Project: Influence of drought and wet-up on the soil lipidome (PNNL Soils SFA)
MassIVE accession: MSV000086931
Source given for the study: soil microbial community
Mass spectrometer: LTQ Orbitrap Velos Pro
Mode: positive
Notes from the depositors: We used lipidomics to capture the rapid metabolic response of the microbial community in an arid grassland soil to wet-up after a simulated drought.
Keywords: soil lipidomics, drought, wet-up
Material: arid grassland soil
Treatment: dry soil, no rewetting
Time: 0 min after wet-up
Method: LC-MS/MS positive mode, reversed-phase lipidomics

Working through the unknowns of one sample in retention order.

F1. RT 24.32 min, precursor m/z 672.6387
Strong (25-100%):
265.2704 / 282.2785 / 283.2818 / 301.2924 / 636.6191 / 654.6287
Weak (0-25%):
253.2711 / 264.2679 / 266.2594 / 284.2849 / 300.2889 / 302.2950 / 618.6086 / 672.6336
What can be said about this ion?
Ion formula C41H84NO5+; adduct and structure open. The selected precursor is its M+2 isotope peak.

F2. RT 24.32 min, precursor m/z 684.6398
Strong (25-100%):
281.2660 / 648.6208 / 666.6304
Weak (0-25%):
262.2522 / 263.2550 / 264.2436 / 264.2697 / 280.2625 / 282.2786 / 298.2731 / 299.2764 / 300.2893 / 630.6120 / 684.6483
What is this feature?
Best ion formula, uncertain: C42H84NO5+. The selected precursor is its M+2 isotope peak.

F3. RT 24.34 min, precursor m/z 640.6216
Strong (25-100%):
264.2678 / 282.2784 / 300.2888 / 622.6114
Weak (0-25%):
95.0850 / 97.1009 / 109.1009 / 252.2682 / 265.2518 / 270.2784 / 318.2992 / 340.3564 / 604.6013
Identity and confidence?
Likely the lipid Cer 40:0;O3 (C40H81NO4, [M+H]+).
Peak assignments: 252.2682 C17H34N+ | 264.2678 C18H34N+ | 265.2518 C18H33O+ | 282.2784 C18H36NO+ | 300.2888 C18H38NO2+ | 318.2992 C18H40NO3+ | 340.3564 C22H46NO+ | 604.6013 C40H78NO2+ loss of 2 H2O | 622.6114 C40H80NO3+ loss of H2O

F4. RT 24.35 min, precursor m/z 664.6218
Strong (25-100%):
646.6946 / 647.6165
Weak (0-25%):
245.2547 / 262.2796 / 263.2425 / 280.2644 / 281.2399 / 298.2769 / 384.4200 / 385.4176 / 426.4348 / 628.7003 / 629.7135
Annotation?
Best ion formula, uncertain: C42H82NO4+.

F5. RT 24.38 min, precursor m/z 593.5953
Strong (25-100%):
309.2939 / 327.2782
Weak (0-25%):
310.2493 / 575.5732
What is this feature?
Ion formula C38H77N2O2+; adduct and structure open. This scan alone may not settle the call. Some main peaks are unassigned, so the spectrum may be mixed.

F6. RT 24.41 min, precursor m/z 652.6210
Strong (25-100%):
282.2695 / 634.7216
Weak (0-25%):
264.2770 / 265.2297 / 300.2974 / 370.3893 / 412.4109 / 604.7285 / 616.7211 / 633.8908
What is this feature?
Ion formula C41H82NO4+; adduct and structure open. This scan alone may not settle the call. Some main peaks are unassigned, so the spectrum may be mixed.

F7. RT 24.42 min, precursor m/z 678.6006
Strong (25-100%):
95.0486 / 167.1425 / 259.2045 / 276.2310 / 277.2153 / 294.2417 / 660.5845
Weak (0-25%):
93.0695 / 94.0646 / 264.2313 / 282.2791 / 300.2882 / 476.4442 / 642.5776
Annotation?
Likely formula C42H79NO5 ([M+H]+, ion C42H80NO5+).
Peak assignments: 93.0695 C7H9+ | 94.0646 C6H8N+ | 95.0486 C6H7O+ | 167.1425 C11H19O+ | 259.2045 C18H27O+ | 264.2313 C17H30NO+ | 276.2310 C18H30NO+ | 277.2153 C18H29O2+ | 282.2791 C18H36NO+ | 294.2417 C18H32NO2+ | 300.2882 C18H38NO2+ | 476.4442 C31H58NO2+ | 642.5776 C42H76NO3+ loss of 2 H2O

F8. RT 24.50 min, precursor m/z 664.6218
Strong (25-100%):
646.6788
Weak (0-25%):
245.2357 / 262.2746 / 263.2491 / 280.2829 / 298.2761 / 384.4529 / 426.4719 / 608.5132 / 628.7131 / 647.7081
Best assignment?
Ion formula C42H82NO4+; adduct and structure open. This scan alone may not settle the call. Some main peaks are unassigned, so the spectrum may be mixed.
